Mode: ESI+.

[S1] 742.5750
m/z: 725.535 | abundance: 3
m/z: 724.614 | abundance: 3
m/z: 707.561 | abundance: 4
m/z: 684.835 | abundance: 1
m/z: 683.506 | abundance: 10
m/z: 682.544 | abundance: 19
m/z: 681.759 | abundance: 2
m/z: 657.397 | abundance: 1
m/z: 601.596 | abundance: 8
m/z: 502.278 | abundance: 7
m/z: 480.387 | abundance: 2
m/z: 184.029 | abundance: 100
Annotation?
Ion formula probably C42H81NO7P+. A better scan would help confirm this. RT = 19.9 min

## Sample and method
Acquired on: LTQ Velos ETD
Method: LC-MS/MS lipidomics, positive mode
Run type: pooled QC
Study: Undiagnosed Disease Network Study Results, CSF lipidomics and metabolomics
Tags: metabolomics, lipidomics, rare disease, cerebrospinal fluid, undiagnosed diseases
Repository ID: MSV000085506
